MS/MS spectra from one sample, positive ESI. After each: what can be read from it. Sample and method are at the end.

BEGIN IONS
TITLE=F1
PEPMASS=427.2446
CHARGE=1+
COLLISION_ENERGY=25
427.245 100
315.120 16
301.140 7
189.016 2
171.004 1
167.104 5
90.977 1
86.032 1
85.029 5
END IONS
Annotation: Likely formula C24H36O5 ([M+Na]+, ion C24H36NaO5+). It comes off at 132 s.
Peak formulas, by exact mass: 85.029 = C4H5O2+ | 167.104 = C8H16NaO2+ | 189.016 = C8H6NaO4+ | 301.140 = C16H22NaO4+ | 427.245 = C24H36NaO5+ precursor
Ranked candidates for C24H36O5 [M+Na]+: 2-O-octanoyl 1-O-octyl benzene-1,2-dicarboxylate, CCCCCCCCOC(=O)c1ccccc1C(=O)OC(=O)CCCCCCC (35%) | CCCCC(CC)COC(=O)c1ccccc1C(=O)OCC(CC)CCC(C)=O (in silico) (4%) | not listed (61%)

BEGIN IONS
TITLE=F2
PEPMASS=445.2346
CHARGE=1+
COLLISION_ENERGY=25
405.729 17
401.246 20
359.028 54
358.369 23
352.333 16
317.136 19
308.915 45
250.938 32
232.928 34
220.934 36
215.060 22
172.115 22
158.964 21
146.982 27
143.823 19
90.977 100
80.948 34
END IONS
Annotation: The ion is C24H38KO5+. Another ion of the same compound would help confirm this. It comes off at 135 s.

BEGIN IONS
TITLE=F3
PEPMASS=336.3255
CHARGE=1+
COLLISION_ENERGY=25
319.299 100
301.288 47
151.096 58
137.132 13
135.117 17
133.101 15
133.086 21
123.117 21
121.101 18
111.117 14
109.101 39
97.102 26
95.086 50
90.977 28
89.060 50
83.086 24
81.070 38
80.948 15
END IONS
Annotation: Losses from the precursor: NH3 to 319.299. By mass alone: 137.132 C10H17+, 135.117 C10H15+, 133.101 C10H13+, 133.086 C6H13O3+, 123.117 C9H15+, 121.101 C9H13+, 111.117 C8H15+, 109.101 C8H13+, 97.102 C7H13+, 95.086 C7H11+, 89.060 C4H9O2+, 83.086 C6H11+, 81.070 C6H9+. Possible markers: 133.086 (polyethylene glycol unit), 89.060 (polyethylene glycol unit). It comes off at 130 s.

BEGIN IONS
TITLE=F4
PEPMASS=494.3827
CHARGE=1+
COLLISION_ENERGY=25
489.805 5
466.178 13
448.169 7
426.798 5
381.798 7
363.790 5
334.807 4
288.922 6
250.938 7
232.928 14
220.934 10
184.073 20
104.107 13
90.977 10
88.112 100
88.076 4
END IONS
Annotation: Candidate ion formulas, none certain: C29H52NO5+ (score 0.29, explains 33%). By mass alone: 104.107 C5H14NO+, 88.112 C5H14N+. It comes off at 130 s.

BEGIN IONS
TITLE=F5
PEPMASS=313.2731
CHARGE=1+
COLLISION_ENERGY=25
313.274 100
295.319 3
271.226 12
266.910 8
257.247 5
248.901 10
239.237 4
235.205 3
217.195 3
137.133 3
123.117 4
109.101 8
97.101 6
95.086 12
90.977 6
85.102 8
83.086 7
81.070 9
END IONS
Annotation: Likely the lipid MG 16:0 (C19H38O4, [M+H-H2O]+). It comes off at 137 s.
Peak formulas, by exact mass: 81.070 = C6H9+ | 83.086 = C6H11+ | 85.102 = C6H13+ | 95.086 = C7H11+ | 97.101 = C7H13+ | 109.101 = C8H13+ | 123.117 = C9H15+ | 137.133 = C10H17+ | 217.195 = C16H25+ | 235.205 = C16H27O+ | 239.237 = C16H31O+ | 271.226 = C16H31O3+ | 313.274 = C19H37O3+ precursor

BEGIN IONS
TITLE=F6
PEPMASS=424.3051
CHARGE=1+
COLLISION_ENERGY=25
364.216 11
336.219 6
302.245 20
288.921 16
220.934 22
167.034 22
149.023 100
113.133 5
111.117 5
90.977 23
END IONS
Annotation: Likely formula C24H38O5 ([M+NH4]+, ion C24H42NO5+). It comes off at 134 s.
Peak formulas, by exact mass: 111.117 = C8H15+ | 113.133 = C8H17+ | 149.023 = C8H5O3+ | 167.034 = C8H7O4+

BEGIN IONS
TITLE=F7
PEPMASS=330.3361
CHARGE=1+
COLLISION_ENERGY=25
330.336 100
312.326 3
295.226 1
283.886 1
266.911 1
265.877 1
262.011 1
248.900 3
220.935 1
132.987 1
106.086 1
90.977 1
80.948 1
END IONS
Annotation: Ion formula probably C20H44NO2+. Another ion of the same compound would help confirm this. It comes off at 137 s.

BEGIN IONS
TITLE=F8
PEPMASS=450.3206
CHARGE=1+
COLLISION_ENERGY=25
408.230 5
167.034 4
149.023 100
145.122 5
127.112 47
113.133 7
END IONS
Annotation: Ion formula probably C26H44NO5+. Class: Benzene and substituted derivatives. It comes off at 133 s.
Peak formulas, by exact mass: 113.133 = C8H17+ | 127.112 = C8H15O+ | 145.122 = C8H17O2+ | 149.023 = C8H5O3+ | 167.034 = C8H7O4+

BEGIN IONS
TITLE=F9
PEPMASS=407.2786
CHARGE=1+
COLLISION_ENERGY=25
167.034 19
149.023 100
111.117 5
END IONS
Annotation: Likely formula C24H38O5 ([M+H]+, ion C24H39O5+). It comes off at 135 s.
Peak formulas, by exact mass: 111.117 = C8H15+ | 149.023 = C8H5O3+ | 167.034 = C8H7O4+
Ranked candidates for C24H38O5 [M+H]+: CCCCC(CC)COC(=O)c1ccccc1C(=O)OCC(CC)CC(O)CC (5%) | CCCCCCCCOC(=O)c1ccccc1C(=O)OCCCCCCCCO (in silico) (5%) | not listed (90%)

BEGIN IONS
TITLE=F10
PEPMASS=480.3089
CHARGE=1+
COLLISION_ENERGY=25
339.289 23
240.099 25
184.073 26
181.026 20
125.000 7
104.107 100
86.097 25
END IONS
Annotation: Ion formula probably C23H47NO7P+. This scan alone may not settle the call. The spectrum may be mixed. It comes off at 131 s.
Peak formulas, by exact mass: 86.097 = C5H12N+ | 104.107 = C5H14NO+ | 125.000 = C2H6O4P+ | 181.026 = C5H10O5P+ | 184.073 = C5H15NO4P+ | 240.099 = C8H19NO5P+ | 339.289 = C21H39O3+

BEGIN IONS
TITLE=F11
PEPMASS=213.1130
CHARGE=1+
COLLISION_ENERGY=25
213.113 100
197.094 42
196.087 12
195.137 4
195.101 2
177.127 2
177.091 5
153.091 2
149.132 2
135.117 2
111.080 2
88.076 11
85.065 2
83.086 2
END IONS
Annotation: Likely formula C12H12N4 ([M+H]+, ion C12H13N4+). It comes off at 138 s.
Peak formulas, by exact mass: 196.087 = C12H10N3+ | 197.094 = C12H11N3+• | 213.113 = C12H13N4+ precursor
Ranked candidates for C12H12N4 [M+H]+: carbazole-3,6,9-triamine, Nc1ccc2c(c1)c1cc(N)ccc1n2N (13%) | carbazole-2,7,9-triamine, Nc1ccc2c3ccc(N)cc3n(N)c2c1 (10%) | 5,10-dihydrophenazine-2,8-diamine, Nc1ccc2c(c1)Nc1cc(N)ccc1N2 (5%) | biphenylene-2,3,6,7-tetramine, Nc1cc2c(cc1N)-c1cc(N)c(N)cc1-2 (5%) | not listed (67%)

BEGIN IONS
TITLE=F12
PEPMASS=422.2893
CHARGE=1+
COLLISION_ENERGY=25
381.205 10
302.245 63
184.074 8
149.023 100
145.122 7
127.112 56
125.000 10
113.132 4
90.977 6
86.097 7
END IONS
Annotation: Ion formula probably C24H40NO5+. Another ion of the same compound would help confirm this. It comes off at 133 s.
Peak formulas, by exact mass: 113.132 = C8H17+ | 127.112 = C8H15O+ | 145.122 = C8H17O2+ | 149.023 = C8H5O3+

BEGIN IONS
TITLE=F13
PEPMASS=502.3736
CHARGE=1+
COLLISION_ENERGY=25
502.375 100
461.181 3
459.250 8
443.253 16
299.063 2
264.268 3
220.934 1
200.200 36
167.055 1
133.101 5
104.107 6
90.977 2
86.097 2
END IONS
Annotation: Ion formula probably C27H52NO7+. The call may need more than this one scan. It comes off at 137 s.
Peak formulas, by exact mass: 133.101 = C10H13+ | 167.055 = C5H11O6+ | 200.200 = C12H26NO+ | 264.268 = C18H34N+ | 502.375 = C27H52NO7+ precursor

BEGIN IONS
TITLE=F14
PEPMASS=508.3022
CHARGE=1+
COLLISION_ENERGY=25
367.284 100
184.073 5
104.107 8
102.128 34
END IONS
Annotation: A weak lead: PE 19:1, C24H46NO8P, [M+H]+. It comes off at 128 s.
Peak formulas, by exact mass: 102.128 = C6H16N+ | 104.107 = C5H14NO+ | 184.073 = C5H15NO4P+ | 367.284 = C22H39O4+

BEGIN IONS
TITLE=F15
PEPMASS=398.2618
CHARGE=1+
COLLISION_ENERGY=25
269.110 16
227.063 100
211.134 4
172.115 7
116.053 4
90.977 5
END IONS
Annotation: Ion formula probably C24H36N3S+. It comes off at 138 s.
Peak formulas, by exact mass: 116.053 = C5H10NS+ | 172.115 = C9H18NS+ | 227.063 = C13H11N2S+ | 269.110 = C16H17N2S+
Ranked candidates for C24H35N3S [M+H]+: CCCCN(CCCC)C(=S)Nc1ccc(N(c2ccccc2)C(C)C)cc1 (in silico) (10%) | not listed (90%)

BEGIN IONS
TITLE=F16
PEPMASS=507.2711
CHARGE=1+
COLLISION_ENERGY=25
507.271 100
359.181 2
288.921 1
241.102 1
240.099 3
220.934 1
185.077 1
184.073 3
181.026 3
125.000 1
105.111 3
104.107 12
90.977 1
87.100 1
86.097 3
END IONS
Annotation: By mass alone: 104.107 C5H14NO+, 86.097 C5H12N+. Possible markers: 104.107 (choline). It comes off at 137 s.

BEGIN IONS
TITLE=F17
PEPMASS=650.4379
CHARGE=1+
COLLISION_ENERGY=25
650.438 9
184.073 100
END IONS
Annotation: A weak lead: PC 25:1;O, C33H64NO9P, [M+H]+. It comes off at 136 s.
Peak formulas, by exact mass: 184.073 = C5H15NO4P+ | 650.438 = C33H65NO9P+ precursor

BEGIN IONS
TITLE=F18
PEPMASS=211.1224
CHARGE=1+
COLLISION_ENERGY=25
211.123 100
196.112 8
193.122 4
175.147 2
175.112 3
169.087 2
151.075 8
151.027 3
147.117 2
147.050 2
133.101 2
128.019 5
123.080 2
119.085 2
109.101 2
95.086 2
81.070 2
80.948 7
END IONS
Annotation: Ion formula probably C14H15N2+. It comes off at 130 s.

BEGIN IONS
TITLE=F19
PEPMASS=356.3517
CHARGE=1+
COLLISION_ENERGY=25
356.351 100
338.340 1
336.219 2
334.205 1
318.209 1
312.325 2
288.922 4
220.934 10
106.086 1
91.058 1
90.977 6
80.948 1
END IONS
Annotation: Ion formula probably C22H46NO2+. It comes off at 135 s.

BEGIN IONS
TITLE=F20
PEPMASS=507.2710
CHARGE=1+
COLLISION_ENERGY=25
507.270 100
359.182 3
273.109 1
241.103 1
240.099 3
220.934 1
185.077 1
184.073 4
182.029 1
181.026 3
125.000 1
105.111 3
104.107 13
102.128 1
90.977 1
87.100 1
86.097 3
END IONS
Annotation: By mass alone: 104.107 C5H14NO+, 102.128 C6H16N+, 86.097 C5H12N+. Possible markers: 104.107 (choline). It comes off at 130 s.

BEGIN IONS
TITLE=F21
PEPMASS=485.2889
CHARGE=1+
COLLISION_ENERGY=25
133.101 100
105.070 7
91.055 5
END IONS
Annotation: [M+H]+ of C29H40O6, probably CCCc1ccc(C2OC(C(O)CO)C3OC(c4ccc(CCC)cc4)OC(CCC)C3O2)cc1. Class: Benzene and substituted derivatives. It comes off at 129 s.
Peak formulas, by exact mass: 91.055 = C7H7+ benzyl/tropylium | 105.070 = C8H9+ | 133.101 = C10H13+
Ranked candidates for C29H40O6 [M+H]+: CCCc1ccc(C2OC(C(O)CO)C3OC(c4ccc(CCC)cc4)OC(CCC)C3O2)cc1 (86%) | not listed (14%)

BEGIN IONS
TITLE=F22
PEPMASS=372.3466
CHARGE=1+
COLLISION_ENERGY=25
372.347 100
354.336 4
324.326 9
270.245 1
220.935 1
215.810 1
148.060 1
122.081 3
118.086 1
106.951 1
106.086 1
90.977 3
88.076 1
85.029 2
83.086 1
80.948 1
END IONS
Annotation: [M+H]+ of C22H45NO3; a weak lead is N,N-bis(2-hydroxyethyl)octadec-9-en-1-amine oxide, CCCCCCCCC=CCCCCCCCC[N+]([O-])(CCO)CCO or something close to it. It comes off at 132 s.
Peak formulas, by exact mass: 83.086 = C6H11+ | 85.029 = C4H5O2+ | 88.076 = C4H10NO+ | 106.086 = C4H12NO2+ | 118.086 = C5H12NO2+ | 122.081 = C4H12NO3+ | 324.326 = C21H42NO+ | 354.336 = C22H44NO2+ | 372.347 = C22H46NO3+ precursor
Ranked candidates for C22H45NO3 [M+H]+: N,N-bis(2-hydroxyethyl)octadec-9-en-1-amine oxide, CCCCCCCCC=CCCCCCCCC[N+]([O-])(CCO)CCO (51%) | not listed (49%)

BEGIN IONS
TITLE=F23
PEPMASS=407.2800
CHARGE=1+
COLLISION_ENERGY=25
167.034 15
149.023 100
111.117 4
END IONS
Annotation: Likely formula C24H38O5 ([M+H]+, ion C24H39O5+). Class: Benzene and substituted derivatives. It comes off at 128 s.
Peak formulas, by exact mass: 111.117 = C8H15+ | 149.023 = C8H5O3+ | 167.034 = C8H7O4+
Ranked candidates for C24H38O5 [M+H]+: CCCCC(CC)COC(=O)c1ccccc1C(=O)OCC(CC)CC(O)CC (5%) | CCCCCCCCOC(=O)c1ccccc1C(=O)OCCCCCCCCO (in silico) (5%) | not listed (90%)

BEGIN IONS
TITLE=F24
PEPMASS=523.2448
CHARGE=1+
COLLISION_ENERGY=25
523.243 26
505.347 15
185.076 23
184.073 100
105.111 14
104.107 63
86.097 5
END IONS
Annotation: By mass alone: 104.107 C5H14NO+, 86.097 C5H12N+. Possible markers: 104.107 (choline). The spectrum may be mixed. It comes off at 134 s.

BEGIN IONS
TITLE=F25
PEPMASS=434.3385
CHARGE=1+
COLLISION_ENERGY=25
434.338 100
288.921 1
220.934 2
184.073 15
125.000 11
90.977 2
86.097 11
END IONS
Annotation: Likely formula C23H48NO4P ([M+H]+, ion C23H49NO4P+). It comes off at 131 s.
Peak formulas, by exact mass: 86.097 = C5H12N+ | 125.000 = C2H6O4P+ | 184.073 = C5H15NO4P+ | 434.338 = C23H49NO4P+ precursor
Ranked candidates for C23H48NO4P [M+H]+: oleylphosphocholine, CCCCCCCCC=CCCCCCCCCOP(=O)([O-])OCC[N+](C)(C)C (30%) | not listed (70%)

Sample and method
Organism or sample type: Homo sapiens
Mass spectrometer: ABI Sciex 6600 TripleTOF
Study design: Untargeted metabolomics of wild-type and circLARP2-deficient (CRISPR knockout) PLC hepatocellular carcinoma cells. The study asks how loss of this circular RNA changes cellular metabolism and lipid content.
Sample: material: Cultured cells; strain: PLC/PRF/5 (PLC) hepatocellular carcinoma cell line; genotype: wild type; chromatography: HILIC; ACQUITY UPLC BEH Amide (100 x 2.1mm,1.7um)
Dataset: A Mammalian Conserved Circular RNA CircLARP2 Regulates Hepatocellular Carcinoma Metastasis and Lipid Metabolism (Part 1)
